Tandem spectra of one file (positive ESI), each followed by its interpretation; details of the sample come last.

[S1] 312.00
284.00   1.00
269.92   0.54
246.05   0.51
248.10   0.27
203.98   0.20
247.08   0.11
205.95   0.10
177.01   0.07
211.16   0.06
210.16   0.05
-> Likely inorganic or metal-containing ion. This scan alone may not settle the call. (p = 0.78). It comes off at 1.2 min. Collision energy 35.

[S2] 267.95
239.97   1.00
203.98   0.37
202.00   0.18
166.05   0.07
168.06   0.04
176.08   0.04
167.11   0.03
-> Likely inorganic or metal-containing ion. This scan alone may not settle the call. (p = 0.78). It comes off at 1.2 min. Collision energy 35.

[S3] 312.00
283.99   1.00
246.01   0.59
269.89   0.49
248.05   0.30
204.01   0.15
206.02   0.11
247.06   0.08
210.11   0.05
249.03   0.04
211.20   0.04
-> Likely inorganic or metal-containing ion. This scan alone may not settle the call. (p = 0.78). It comes off at 1.2 min. Collision energy 35.

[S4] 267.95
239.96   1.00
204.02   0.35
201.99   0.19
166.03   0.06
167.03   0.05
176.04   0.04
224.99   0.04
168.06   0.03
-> Likely inorganic or metal-containing ion. This scan alone may not settle the call. (p = 0.78). It comes off at 1.2 min. Collision energy 35.

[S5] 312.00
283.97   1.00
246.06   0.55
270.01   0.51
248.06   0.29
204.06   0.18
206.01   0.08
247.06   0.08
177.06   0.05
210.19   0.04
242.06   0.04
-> Likely inorganic or metal-containing ion. This scan alone may not settle the call. (p = 0.78). It comes off at 1.2 min. Collision energy 35.

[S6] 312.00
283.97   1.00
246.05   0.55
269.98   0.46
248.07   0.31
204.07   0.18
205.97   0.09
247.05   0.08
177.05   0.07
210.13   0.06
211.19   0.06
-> Likely inorganic or metal-containing ion. This scan alone may not settle the call. (p = 0.78). It comes off at 1.3 min. Collision energy 35.

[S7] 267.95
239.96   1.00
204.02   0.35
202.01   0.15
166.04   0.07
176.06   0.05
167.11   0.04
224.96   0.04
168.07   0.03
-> Likely inorganic or metal-containing ion. This scan alone may not settle the call. (p = 0.78). It comes off at 1.3 min. Collision energy 35.

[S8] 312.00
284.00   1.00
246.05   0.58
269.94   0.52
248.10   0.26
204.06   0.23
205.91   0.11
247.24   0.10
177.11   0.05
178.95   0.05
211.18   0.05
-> Likely inorganic or metal-containing ion. This scan alone may not settle the call. (p = 0.78). It comes off at 1.3 min. Collision energy 35.

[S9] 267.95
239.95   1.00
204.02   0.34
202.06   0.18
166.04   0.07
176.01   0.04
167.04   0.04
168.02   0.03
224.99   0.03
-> Likely inorganic or metal-containing ion. This scan alone may not settle the call. (p = 0.78). It comes off at 1.3 min. Collision energy 35.

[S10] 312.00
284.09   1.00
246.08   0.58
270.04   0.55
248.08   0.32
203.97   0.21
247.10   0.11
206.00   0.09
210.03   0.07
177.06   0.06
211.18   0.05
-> Likely inorganic or metal-containing ion. This scan alone may not settle the call. (p = 0.78). It comes off at 1.3 min. Collision energy 35.

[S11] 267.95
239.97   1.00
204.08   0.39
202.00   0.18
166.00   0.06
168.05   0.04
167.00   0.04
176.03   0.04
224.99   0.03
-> Likely inorganic or metal-containing ion. This scan alone may not settle the call. (p = 0.78). It comes off at 1.3 min. Collision energy 35.

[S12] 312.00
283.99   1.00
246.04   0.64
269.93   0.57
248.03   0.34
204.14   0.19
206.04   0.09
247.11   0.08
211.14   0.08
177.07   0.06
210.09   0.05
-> Likely inorganic or metal-containing ion. This scan alone may not settle the call. (p = 0.78). It comes off at 1.3 min. Collision energy 35.

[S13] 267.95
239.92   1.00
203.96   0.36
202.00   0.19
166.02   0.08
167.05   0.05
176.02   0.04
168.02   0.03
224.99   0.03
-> Likely inorganic or metal-containing ion. This scan alone may not settle the call. (p = 0.78). It comes off at 1.3 min. Collision energy 35.

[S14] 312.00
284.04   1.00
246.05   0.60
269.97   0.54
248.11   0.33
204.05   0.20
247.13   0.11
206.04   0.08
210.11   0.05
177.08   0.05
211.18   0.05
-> Likely inorganic or metal-containing ion. This scan alone may not settle the call. (p = 0.78). It comes off at 1.4 min. Collision energy 35.

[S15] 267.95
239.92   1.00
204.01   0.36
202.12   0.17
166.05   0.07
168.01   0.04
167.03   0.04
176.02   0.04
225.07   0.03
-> Likely inorganic or metal-containing ion. This scan alone may not settle the call. (p = 0.78). It comes off at 1.4 min. Collision energy 35.

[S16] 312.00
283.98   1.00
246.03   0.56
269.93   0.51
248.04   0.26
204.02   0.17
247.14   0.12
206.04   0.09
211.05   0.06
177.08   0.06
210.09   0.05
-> Likely inorganic or metal-containing ion. This scan alone may not settle the call. (p = 0.78). It comes off at 1.4 min. Collision energy 35.

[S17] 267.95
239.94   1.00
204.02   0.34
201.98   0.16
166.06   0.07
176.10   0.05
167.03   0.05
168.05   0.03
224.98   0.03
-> Likely inorganic or metal-containing ion. This scan alone may not settle the call. (p = 0.77). It comes off at 1.4 min. Collision energy 35.

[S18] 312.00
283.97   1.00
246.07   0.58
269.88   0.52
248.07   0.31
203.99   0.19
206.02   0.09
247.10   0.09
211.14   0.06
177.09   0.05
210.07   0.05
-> Likely inorganic or metal-containing ion. This scan alone may not settle the call. (p = 0.78). It comes off at 1.5 min. Collision energy 35.

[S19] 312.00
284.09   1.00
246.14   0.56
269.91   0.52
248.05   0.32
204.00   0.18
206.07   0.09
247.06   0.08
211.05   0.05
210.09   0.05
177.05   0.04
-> Likely inorganic or metal-containing ion. This scan alone may not settle the call. (p = 0.78). It comes off at 1.5 min. Collision energy 35.

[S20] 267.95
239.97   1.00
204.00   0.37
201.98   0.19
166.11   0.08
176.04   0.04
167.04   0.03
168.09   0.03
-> Likely inorganic or metal-containing ion. This scan alone may not settle the call. (p = 0.78). It comes off at 1.5 min. Collision energy 35.

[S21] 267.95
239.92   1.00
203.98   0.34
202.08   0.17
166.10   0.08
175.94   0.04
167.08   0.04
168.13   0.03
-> Likely inorganic or metal-containing ion. This scan alone may not settle the call. (p = 0.78). It comes off at 1.5 min. Collision energy 35.

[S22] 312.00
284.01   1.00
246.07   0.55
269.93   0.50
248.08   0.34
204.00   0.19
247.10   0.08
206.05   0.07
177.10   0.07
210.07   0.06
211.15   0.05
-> Likely inorganic or metal-containing ion. This scan alone may not settle the call. (p = 0.78). It comes off at 1.5 min. Collision energy 35.

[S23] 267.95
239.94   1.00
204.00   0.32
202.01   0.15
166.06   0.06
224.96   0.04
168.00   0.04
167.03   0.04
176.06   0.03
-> Likely inorganic or metal-containing ion. This scan alone may not settle the call. (p = 0.78). It comes off at 1.5 min. Collision energy 35.

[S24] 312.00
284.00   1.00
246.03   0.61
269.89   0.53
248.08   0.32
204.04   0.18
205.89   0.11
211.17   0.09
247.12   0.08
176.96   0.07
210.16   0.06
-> Likely inorganic or metal-containing ion. This scan alone may not settle the call. (p = 0.78). It comes off at 1.6 min. Collision energy 35.

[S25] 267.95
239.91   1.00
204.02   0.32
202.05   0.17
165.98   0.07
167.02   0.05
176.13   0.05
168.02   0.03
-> Likely inorganic or metal-containing ion. This scan alone may not settle the call. (p = 0.78). It comes off at 1.6 min. Collision energy 35.

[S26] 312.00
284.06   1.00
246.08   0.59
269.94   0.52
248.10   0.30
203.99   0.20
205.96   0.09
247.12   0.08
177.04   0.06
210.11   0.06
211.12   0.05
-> Likely inorganic or metal-containing ion. This scan alone may not settle the call. (p = 0.78). It comes off at 1.6 min. Collision energy 35.

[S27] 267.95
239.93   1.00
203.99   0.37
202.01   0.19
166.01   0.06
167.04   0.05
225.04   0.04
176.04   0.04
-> Likely inorganic or metal-containing ion. (p = 0.80). It comes off at 1.6 min. Collision energy 35.

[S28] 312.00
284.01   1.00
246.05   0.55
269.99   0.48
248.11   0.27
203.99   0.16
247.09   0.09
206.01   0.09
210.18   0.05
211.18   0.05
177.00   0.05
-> Likely inorganic or metal-containing ion. This scan alone may not settle the call. (p = 0.78). It comes off at 1.6 min. Collision energy 35.

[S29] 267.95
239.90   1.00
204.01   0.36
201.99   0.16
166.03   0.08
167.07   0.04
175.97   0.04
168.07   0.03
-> Likely inorganic or metal-containing ion. This scan alone may not settle the call. (p = 0.78). It comes off at 1.6 min. Collision energy 35.

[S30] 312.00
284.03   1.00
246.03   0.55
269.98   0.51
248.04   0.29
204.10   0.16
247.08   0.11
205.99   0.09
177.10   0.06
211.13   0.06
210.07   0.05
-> Likely inorganic or metal-containing ion. This scan alone may not settle the call. (p = 0.78). It comes off at 1.6 min. Collision energy 35.

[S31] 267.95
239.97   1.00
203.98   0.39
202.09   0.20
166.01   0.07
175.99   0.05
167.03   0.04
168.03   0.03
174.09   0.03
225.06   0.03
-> Likely inorganic or metal-containing ion. This scan alone may not settle the call. (p = 0.78). It comes off at 1.6 min. Collision energy 35.

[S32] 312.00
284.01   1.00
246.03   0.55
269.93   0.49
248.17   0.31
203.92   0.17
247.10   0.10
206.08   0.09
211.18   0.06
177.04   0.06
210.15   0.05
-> Likely inorganic or metal-containing ion. This scan alone may not settle the call. (p = 0.78). It comes off at 1.7 min. Collision energy 35.

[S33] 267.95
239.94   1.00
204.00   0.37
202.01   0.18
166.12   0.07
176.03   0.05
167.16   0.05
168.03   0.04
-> Likely inorganic or metal-containing ion. This scan alone may not settle the call. (p = 0.78). It comes off at 1.7 min. Collision energy 35.

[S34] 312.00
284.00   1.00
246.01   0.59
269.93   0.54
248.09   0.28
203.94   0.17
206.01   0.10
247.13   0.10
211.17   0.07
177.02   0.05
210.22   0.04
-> Likely inorganic or metal-containing ion. This scan alone may not settle the call. (p = 0.78). It comes off at 1.7 min. Collision energy 35.

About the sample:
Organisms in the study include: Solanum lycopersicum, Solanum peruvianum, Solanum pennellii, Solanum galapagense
Acquired on: LTQ-FT (Thermo Fisher Scientific)
Run details: tissue: fruit; organism: Solanum lycopersicum; cultivar: Furikoma
Study: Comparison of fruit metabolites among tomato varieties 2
